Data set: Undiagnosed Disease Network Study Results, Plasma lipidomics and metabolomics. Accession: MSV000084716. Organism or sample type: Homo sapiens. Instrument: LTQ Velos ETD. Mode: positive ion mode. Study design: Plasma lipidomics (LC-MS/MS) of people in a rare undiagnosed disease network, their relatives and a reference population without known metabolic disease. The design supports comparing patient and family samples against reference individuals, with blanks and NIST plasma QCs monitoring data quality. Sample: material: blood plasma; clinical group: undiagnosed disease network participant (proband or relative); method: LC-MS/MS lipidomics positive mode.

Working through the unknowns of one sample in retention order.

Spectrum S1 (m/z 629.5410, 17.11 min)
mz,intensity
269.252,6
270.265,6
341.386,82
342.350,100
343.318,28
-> Best ion formula, uncertain: C41H71O4+. The selected precursor is its M+2 isotope peak.

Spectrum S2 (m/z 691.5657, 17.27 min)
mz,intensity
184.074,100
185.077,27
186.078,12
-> Reads as inorganic or metal-containing ion. A better scan would help confirm this. (p = 0.78)

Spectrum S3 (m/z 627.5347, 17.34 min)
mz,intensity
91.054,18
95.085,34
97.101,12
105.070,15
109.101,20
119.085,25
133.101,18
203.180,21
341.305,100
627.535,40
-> Best ion formula, uncertain: C41H71O4+.
Peak assignments: 627.535: precursor; 341.305: C21H41O3+; 203.180: C15H23+; 133.101: C10H13+; 119.085: C9H11+; 109.101: C8H13+; 105.070: C8H9+; 97.101: C7H13+; 95.085: C7H11+; 91.054: C7H7+

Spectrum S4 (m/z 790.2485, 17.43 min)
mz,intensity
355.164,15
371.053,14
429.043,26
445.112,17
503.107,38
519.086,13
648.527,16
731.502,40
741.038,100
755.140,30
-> Reads as siloxane background ion. A better scan would help confirm this. (p = 0.93)

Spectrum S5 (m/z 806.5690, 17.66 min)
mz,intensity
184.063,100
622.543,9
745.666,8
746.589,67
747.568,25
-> Best ion formula, uncertain: C46H81NO8P+.

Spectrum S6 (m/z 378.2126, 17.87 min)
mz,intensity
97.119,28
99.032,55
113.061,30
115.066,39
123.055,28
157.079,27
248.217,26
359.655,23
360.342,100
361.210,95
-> Best ion formula, uncertain: C17H32NO8+. A better scan would help confirm this.

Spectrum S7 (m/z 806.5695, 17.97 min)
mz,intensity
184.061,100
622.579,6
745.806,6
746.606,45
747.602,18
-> Likely formula C46H80NO8P ([M+H]+, ion C46H81NO8P+). A better scan would help confirm this. (p = 0.75).
Peak assignments: 622.579: C39H76NO4+ loss of C7H5O4P; 184.061: C8H10NO4+

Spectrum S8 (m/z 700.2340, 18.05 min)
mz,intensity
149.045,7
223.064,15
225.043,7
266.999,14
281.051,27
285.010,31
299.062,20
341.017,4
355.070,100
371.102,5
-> No formula scored well. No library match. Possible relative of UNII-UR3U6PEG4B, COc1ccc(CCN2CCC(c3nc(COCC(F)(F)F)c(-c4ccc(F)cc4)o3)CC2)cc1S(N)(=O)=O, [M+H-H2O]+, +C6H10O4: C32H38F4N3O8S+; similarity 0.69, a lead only.
